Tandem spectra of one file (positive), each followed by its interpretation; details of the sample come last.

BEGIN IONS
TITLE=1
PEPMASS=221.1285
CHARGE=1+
55.0547 15 C4H7+
83.0493 10 C5H7O+
85.0285 8 C4H5O2+
85.0761 12 C4H9N2+
101.0598 31 C5H9O2+
107.0493 14 C7H7O+
108.0445 13 C6H6NO+
116.0708 12 C5H10NO2+
122.0603 7 C7H8NO+ (loss of C5H9NO)
123.0919 35 C7H11N2+ (loss of C5H6O2)
135.0444 35 C8H7O2+ (loss of C4H10N2)
175.0869 8 C10H11N2O+ (loss of C2H6O)
176.0707 9 C10H10NO2+ (loss of C2H7N)
221.1286 100 C12H17N2O2+ precursor
END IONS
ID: Best ion formula, uncertain: C12H17N2O2+. Estimated probability 0.59. Eluted at 0.4 min.

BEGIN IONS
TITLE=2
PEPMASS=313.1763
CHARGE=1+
55.0547 9 C4H7+
59.0496 10 C3H7O+
70.0653 16 C4H8N+
72.0810 7 C4H10N+
84.0809 13 C5H10N+
87.0442 7 C4H7O2+
101.0597 12 C5H9O2+
116.0707 14 C5H10NO2+
149.0598 49 C9H9O2+
163.8668 6
169.1339 12 C9H17N2O+
267.1705 23 C14H23N2O3+ (loss of CH2O2)
279.2319 8
313.1759 100 C15H25N2O5+ precursor
END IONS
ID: Best ion formula, uncertain: C15H25N2O5+. Estimated probability 0.57. Eluted at 0.9 min.

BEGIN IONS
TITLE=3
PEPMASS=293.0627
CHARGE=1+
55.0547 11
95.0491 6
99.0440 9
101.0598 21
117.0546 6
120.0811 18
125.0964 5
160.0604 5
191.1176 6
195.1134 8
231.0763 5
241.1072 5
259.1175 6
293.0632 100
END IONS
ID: By mass alone: 160.0604 C6H10NO4+, 125.0964 C8H13O+, 117.0546 C5H9O3+, 101.0598 C5H9O2+, 99.0440 C5H7O2+, 95.0491 C6H7O+, 55.0547 C4H7+. Tentative formulas, best first: C10H17N2O4S2+ 0.23. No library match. Eluted at 0.9 min.

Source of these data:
Organism or sample type: Homo sapiens
Acquired on: Q Exactive
Study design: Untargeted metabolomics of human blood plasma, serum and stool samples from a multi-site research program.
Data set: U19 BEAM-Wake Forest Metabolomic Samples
